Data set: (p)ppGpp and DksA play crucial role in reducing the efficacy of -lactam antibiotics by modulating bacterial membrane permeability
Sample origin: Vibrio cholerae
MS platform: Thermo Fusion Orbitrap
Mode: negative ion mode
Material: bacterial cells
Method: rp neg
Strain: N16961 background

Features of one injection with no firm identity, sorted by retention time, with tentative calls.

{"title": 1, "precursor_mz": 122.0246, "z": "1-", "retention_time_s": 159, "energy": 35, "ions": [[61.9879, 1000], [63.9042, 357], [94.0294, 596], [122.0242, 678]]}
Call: Tentative composition C6H4NO2-. This scan alone may not settle the call. Much of the strong signal is not assigned to this ion.

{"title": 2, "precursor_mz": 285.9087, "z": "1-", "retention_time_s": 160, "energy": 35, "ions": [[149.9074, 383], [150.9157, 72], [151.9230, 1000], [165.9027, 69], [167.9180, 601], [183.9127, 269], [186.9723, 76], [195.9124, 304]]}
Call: Likely inorganic or metal-containing ion. Confidence 0.80.

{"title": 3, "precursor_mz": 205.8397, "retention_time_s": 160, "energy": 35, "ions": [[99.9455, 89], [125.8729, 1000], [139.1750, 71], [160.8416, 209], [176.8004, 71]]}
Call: Likely inorganic or metal-containing ion. Confidence 0.80.

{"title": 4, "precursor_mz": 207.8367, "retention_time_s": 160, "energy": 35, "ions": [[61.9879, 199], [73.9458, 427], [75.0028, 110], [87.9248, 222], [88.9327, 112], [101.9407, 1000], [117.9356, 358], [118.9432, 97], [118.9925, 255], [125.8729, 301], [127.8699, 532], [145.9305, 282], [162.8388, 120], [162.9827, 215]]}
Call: Likely inorganic or metal-containing ion. Confidence 0.80. The spectrum may be mixed.

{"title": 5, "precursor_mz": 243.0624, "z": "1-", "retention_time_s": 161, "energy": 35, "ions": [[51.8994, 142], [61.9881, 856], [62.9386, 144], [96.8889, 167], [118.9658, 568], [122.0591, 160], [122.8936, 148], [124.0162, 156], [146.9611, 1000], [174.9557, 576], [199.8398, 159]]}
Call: Composition C9H11N2O6-; not identified further. Much of the strong signal is not assigned to this ion.

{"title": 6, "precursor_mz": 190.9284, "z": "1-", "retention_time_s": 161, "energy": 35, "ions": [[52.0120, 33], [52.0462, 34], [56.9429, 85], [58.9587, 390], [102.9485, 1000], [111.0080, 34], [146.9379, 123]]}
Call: Likely inorganic or metal-containing ion. Confidence 0.80.

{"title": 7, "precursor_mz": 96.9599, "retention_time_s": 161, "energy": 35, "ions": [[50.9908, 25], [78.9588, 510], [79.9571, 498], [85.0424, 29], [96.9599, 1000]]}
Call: Likely inorganic or metal-containing ion. This scan alone may not settle the call. Confidence 0.78.

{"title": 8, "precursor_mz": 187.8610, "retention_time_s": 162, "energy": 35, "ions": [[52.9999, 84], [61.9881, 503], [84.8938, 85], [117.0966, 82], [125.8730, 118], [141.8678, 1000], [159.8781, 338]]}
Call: Likely inorganic or metal-containing ion. Confidence 0.80.

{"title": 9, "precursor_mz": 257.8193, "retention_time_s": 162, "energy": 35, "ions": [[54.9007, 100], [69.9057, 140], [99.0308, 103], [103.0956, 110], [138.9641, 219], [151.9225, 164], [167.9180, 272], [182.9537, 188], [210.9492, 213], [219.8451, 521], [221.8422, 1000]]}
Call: Likely inorganic or metal-containing ion. Confidence 0.80.

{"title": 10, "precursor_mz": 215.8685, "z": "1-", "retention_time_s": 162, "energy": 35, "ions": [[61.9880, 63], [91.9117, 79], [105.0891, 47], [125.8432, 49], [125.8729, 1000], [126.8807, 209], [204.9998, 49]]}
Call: Likely inorganic or metal-containing ion. Confidence 0.80.

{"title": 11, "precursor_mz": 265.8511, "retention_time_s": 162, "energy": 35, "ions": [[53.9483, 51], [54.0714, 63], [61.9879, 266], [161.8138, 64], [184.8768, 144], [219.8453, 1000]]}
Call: Likely inorganic or metal-containing ion. Confidence 0.80.

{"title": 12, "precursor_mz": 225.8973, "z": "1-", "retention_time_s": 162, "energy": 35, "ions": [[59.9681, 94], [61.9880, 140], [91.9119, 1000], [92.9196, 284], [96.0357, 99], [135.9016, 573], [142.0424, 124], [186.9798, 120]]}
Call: Likely inorganic or metal-containing ion. Confidence 0.80.

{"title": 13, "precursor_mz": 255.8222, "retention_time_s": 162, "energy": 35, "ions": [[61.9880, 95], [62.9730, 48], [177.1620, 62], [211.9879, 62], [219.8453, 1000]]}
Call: Likely inorganic or metal-containing ion. Confidence 0.65.

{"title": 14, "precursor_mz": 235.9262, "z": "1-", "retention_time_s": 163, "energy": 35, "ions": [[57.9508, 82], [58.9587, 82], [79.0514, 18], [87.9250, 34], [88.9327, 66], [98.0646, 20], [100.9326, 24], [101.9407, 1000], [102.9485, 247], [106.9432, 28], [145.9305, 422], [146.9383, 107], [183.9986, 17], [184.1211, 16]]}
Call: Likely inorganic or metal-containing ion. Confidence 0.80.

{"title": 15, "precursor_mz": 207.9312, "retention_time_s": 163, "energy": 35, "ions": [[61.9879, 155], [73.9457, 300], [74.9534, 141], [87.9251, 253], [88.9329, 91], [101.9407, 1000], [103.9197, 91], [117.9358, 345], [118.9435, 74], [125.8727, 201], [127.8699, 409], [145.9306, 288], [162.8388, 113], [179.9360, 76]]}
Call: Likely inorganic or metal-containing ion. Confidence 0.80.
